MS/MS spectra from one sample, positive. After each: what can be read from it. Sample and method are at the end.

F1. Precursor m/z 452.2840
85.027 (15), 94.077 (8), 95.085 (18), 96.089 (8), 109.107 (8), 120.010 (25), 121.102 (22), 123.120 (23), 125.138 (11), 130.049 (13), 138.024 (9), 147.115 (9), 149.133 (16, C11H17+), 161.132 (10, C12H17+), 162.022 (68, C5H8NO3S+), 163.151 (9), 180.033 (100, C5H10NO4S+), 198.058 (12, C9H12NO2S+), 274.258 (8), 280.300 (10, C19H38N+), 450.263 (17), 450.357 (43)
ID: Best ion formula, uncertain: C25H42NO4S+. Elutes at 8.1 min.
Possible structures for C25H41NO4S [M+H]+ (probability): CC(=O)NC(CS(=O)CC=C(C)CCC=C(C)CCC=C(C)CCC=C(C)C)C(=O)O, p=0.29; none of these, p=0.71

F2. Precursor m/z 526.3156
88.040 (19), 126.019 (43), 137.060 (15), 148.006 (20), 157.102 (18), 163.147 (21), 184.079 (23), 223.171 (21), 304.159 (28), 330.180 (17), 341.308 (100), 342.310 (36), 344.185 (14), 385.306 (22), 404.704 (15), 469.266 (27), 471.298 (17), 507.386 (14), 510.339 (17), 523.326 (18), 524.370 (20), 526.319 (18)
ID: Best ion formula, uncertain: C24H49NO9P+. This scan alone may not settle the call. Elutes at 8.1 min.

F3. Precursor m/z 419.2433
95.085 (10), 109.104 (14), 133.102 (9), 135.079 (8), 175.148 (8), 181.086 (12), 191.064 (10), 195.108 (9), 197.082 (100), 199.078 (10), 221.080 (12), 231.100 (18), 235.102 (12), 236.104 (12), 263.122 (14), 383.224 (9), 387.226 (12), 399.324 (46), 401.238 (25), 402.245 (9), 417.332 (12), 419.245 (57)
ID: Best ion formula, uncertain: C24H35O6+. Elutes at 8.0 min.

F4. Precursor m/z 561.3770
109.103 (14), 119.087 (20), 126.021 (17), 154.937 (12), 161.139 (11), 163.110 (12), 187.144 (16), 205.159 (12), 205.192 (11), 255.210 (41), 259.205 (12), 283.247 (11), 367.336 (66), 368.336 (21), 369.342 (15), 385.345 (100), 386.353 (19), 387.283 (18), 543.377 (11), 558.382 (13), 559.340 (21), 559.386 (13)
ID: Best ion formula, uncertain: C33H53O7+. Elutes at 7.9 min.

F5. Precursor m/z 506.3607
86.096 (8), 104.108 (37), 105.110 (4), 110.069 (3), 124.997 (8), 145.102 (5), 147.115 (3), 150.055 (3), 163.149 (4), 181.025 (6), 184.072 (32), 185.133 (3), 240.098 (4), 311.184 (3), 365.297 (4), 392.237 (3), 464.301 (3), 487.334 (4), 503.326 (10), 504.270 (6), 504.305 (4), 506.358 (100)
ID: Ion formula C26H53NO6P+; adduct and structure open. Elutes at 8.0 min.

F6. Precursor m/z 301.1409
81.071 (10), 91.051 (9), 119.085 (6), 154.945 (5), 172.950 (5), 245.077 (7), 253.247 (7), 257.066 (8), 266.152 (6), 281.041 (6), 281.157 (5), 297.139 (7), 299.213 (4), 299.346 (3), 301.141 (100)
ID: Best ion formula, uncertain: C16H22NaO4+. Elutes at 8.0 min.

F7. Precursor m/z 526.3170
88.038 (15, C3H6NO2+), 95.085 (13, C7H11+), 121.104 (9), 126.021 (10), 133.075 (13), 148.011 (11), 176.113 (10), 184.071 (16), 185.079 (13), 223.170 (22, C14H23O2+), 258.106 (8), 304.155 (8), 330.181 (12), 341.306 (100, C21H41O3+), 342.306 (37), 459.284 (9), 508.308 (19), 508.383 (10), 510.327 (10), 523.355 (24), 524.289 (13), 524.341 (17)
ID: A weak lead: LPS 18:0, C24H48NO9P, [M+H]+. This scan alone may not settle the call. Elutes at 8.1 min.

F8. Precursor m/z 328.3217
81.070 (21, C6H9+), 83.050 (9, C5H7O+), 85.097 (12), 96.091 (11), 123.117 (19, C9H15+), 211.092 (9), 247.241 (18, C18H31+ (loss of C2H11NO2)), 258.139 (9), 263.175 (9), 270.118 (9), 280.297 (9), 286.199 (9), 291.087 (9), 295.194 (11), 303.163 (9), 309.191 (9), 310.201 (9), 310.310 (100, C20H40NO+ (loss of H2O)), 311.315 (82), 313.200 (12), 318.175 (11), 328.319 (13, C20H42NO2+ (precursor))
ID: C20H42NO2+; most likely C20H41NO2 as [M+H]+. No structure assigned. Elutes at 7.9 min.
Possible structures for C20H41NO2 [M+H]+ (probability): N,N-Dimethylsphingosine, CCCCCCCCCCCCCC=CC(O)C(CO)N(C)C, p=0.18; NAE 18:0, CCCCCCCCCCCCCCCCCC(=O)NCCO, p=0.05; none of these, p=0.77

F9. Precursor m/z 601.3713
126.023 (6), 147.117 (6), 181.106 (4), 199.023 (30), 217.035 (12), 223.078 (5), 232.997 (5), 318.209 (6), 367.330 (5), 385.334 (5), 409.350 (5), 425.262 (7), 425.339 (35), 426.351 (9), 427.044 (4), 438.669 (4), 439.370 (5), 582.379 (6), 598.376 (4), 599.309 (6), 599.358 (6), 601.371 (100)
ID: Best ion formula, uncertain: C33H54NaO8+. Elutes at 7.8 min.

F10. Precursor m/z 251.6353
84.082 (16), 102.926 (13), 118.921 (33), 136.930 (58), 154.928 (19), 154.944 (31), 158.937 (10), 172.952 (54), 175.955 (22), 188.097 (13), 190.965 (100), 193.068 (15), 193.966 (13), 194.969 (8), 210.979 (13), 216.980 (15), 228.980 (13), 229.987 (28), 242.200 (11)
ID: Reads as inorganic or metal-containing ion. Elutes at 7.9 min.

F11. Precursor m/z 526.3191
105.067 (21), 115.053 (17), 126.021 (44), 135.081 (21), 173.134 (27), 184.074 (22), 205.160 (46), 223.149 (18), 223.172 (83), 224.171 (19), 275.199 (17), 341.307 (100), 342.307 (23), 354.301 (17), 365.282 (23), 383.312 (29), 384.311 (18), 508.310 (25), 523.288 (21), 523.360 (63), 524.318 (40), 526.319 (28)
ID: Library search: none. No confident formula. Precursor loses H2O to 508.310. Low-mass fragments fit 135.081 C9H11O+, 115.053 C9H7+. Elutes at 8.0 min.

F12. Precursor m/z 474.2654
81.060 (2), 87.043 (2), 107.087 (2), 121.103 (2), 139.024 (15), 152.033 (31), 183.997 (5), 201.008 (14), 202.015 (3, C5H9NNaO4S+), 275.158 (2), 295.154 (2), 306.235 (2), 313.300 (2), 316.124 (2), 321.153 (3, C18H25O3S+), 333.282 (2), 345.227 (9, C19H32NNaO3+•), 385.266 (3), 471.349 (3), 472.277 (4), 472.338 (3), 474.266 (100, C25H41NNaO4S+ (precursor))
ID: C25H41NNaO4S+; most likely C25H41NO4S as [M+Na]+. No structure assigned. Likely class: Prenol lipids. This scan alone may not settle the call. Elutes at 8.1 min.
Possible structures for C25H41NO4S [M+Na]+ (probability): CC(=O)NC(CS(=O)CC=C(C)CCC=C(C)CCC=C(C)CCC=C(C)C)C(=O)O, p=0.35; none of these, p=0.65

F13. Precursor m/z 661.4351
121.101 (4), 126.022 (2), 173.128 (2), 205.165 (2), 229.155 (100, C11H21N2O3+), 230.157 (6), 299.194 (3), 315.204 (2), 332.187 (2), 337.276 (3), 367.270 (2), 389.184 (4), 466.363 (3), 483.383 (3), 522.266 (2), 559.425 (2), 641.419 (3), 658.357 (5), 658.891 (3), 659.352 (3), 659.411 (11), 661.434 (44, C36H61N4O5S+ (precursor))
ID: Best ion formula, uncertain: C36H61N4O5S+. This scan alone may not settle the call. Elutes at 8.0 min.

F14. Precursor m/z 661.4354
81.072 (4), 161.040 (4), 161.135 (4), 173.095 (3), 208.064 (4), 229.154 (100, C11H21N2O3+), 230.159 (14), 251.092 (4), 305.170 (4), 337.272 (5), 339.296 (3), 363.250 (4), 367.288 (4), 389.185 (12, C16H29N4O5S+), 458.325 (4, C28H44NO4+), 483.337 (5), 483.381 (10), 616.457 (3), 658.359 (6), 659.356 (6), 659.421 (10), 661.427 (28)
ID: Best ion formula, uncertain: C36H61N4O5S+. This scan alone may not settle the call. Elutes at 8.0 min.

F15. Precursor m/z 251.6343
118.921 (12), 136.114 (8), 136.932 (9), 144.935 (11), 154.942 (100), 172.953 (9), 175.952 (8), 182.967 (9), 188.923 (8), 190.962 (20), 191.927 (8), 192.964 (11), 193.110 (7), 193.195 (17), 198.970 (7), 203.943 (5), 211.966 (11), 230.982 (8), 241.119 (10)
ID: Reads as inorganic or metal-containing ion. Elutes at 7.9 min.

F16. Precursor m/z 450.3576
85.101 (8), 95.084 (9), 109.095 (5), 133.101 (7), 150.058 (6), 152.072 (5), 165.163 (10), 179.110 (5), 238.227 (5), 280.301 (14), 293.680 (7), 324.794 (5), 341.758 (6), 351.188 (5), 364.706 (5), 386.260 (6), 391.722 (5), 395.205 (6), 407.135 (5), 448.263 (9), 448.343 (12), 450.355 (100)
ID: Best ion formula, uncertain: C27H48NO4+. Elutes at 8.0 min.

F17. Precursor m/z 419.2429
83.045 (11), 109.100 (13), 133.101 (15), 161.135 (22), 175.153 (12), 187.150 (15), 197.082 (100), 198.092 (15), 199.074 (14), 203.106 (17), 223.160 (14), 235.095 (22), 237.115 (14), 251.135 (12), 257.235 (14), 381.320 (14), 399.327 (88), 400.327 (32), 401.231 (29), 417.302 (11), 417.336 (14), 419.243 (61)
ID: Best ion formula, uncertain: C24H35O6+. Elutes at 8.0 min.

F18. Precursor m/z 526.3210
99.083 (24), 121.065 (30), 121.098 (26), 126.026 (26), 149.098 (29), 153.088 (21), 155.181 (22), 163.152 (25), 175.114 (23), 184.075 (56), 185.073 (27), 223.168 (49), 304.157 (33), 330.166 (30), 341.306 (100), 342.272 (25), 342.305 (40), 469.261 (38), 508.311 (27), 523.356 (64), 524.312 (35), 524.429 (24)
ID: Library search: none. No confident formula. Precursor loses H2O to 508.311. Low-mass fragments fit 121.065 C8H9O+. Elutes at 8.0 min.

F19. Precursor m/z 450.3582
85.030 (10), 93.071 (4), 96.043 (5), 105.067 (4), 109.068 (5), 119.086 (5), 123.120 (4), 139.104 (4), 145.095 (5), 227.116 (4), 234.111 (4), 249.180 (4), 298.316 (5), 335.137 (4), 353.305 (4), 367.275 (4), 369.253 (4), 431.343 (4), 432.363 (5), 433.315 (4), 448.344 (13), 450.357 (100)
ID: Best ion formula, uncertain: C27H48NO4+. Elutes at 8.0 min.

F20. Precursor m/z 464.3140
136.018 (1), 142.028 (3), 155.011 (2, C3H8O5P+), 171.116 (1, C13H15+), 173.023 (3), 198.056 (2), 199.147 (1, C15H19+), 292.299 (23, C20H38N+), 293.304 (3), 310.313 (11), 311.319 (2), 327.285 (7), 349.246 (1), 390.279 (3, C20H41NO4P+ (loss of C3H6O2)), 423.288 (5, C21H44O6P+ (loss of C2H3N)), 429.332 (1), 430.343 (1), 446.301 (7, C23H45NO5P+ (loss of H2O)), 448.313 (3), 450.301 (2), 462.288 (1), 464.314 (100, C23H47NO6P+ (precursor))
ID: A weak lead: LPE O-18:2, C23H46NO6P, [M+H]+. Elutes at 7.9 min.

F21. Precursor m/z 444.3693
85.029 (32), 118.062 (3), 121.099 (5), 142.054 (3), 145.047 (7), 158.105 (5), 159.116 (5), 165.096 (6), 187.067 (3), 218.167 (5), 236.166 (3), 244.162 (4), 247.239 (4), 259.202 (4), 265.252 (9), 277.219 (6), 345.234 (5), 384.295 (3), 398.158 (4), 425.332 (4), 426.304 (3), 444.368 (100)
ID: Best ion formula, uncertain: C25H50NO5+. This scan alone may not settle the call. Elutes at 7.9 min.

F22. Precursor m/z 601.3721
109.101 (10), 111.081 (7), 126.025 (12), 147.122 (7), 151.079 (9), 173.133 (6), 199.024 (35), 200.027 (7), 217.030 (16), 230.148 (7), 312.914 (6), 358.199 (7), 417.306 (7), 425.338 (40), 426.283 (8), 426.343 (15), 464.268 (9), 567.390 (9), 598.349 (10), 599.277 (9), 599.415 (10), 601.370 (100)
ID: Best ion formula, uncertain: C33H54NaO8+. This scan alone may not settle the call. Elutes at 7.9 min.

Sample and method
Source: Mus musculus
Acquired on: maXis
Preparation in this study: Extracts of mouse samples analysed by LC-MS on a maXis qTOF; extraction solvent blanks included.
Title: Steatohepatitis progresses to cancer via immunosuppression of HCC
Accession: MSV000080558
